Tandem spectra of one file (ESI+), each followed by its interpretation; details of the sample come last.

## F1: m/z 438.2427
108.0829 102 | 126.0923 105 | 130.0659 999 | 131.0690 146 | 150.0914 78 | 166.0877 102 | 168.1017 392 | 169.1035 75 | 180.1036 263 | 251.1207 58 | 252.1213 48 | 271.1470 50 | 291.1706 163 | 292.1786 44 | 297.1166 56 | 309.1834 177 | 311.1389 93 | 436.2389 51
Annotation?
Fragments with one fitting formula: 130.0659 C9H8N+, 126.0923 C7H12NO+. No formula scored well. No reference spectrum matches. Observed at 361 s.

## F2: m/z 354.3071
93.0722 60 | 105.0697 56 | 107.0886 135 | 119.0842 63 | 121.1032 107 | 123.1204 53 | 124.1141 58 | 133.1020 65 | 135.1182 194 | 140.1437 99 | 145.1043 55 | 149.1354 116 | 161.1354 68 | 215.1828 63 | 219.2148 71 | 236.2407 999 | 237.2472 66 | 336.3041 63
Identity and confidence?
Fragments with one fitting formula: 140.1437 C9H18N+, 133.1020 C10H13+, 105.0697 C8H9+. No formula scored well. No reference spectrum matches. Observed at 441 s.

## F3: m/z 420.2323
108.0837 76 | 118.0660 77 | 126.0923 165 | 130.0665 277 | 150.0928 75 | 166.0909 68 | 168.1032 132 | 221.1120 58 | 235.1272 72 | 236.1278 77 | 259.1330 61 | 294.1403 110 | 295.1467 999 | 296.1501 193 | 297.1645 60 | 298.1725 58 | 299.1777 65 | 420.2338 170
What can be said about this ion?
Fragments with one fitting formula: 126.0923 C7H12NO+, 118.0660 C8H8N+. No formula scored well. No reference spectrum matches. Observed at 391 s.

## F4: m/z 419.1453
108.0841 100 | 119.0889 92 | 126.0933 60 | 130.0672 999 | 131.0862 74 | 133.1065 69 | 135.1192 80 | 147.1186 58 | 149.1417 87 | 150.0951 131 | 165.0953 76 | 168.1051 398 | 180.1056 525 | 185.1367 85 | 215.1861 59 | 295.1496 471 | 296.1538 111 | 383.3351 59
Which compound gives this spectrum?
Fragments with one fitting formula: 131.0862 C10H11+. Candidate ion formulas, none certain: C21H27N2O3S2+ 0.20. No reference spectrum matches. Observed at 447 s.

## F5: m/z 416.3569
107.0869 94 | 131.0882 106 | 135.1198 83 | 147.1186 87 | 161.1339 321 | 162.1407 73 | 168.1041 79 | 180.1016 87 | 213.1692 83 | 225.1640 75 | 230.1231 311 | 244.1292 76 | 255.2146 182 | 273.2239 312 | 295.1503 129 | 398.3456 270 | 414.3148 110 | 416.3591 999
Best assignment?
Losses from the precursor: H2O to 398.3456. No formula scored well. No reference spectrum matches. Observed at 405 s.

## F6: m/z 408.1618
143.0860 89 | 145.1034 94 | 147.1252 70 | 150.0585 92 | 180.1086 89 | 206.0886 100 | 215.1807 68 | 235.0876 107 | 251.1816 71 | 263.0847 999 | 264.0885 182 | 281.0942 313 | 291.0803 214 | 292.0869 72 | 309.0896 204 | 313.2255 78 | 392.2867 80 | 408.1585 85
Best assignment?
Fragments with one fitting formula: 143.0860 C11H11+. No formula scored well. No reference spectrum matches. Observed at 424 s.

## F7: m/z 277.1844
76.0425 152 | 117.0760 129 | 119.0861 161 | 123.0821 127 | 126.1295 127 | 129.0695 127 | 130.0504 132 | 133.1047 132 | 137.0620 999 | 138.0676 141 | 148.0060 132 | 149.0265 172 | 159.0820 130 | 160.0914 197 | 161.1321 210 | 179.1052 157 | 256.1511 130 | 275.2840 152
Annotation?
No formula scored well. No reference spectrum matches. Observed at 435 s.

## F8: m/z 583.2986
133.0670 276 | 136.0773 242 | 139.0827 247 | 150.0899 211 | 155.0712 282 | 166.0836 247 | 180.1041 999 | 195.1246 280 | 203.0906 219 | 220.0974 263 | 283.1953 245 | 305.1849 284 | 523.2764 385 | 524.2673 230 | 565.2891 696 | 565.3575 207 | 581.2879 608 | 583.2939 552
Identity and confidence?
Losses from the precursor: H2O to 565.2891, C2H4O2 to 523.2764. No formula scored well. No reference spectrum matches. Observed at 404 s.

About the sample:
Listed for the study as a whole: Homo sapiens, Rattus norvegicus
MS platform: maXis
Preparation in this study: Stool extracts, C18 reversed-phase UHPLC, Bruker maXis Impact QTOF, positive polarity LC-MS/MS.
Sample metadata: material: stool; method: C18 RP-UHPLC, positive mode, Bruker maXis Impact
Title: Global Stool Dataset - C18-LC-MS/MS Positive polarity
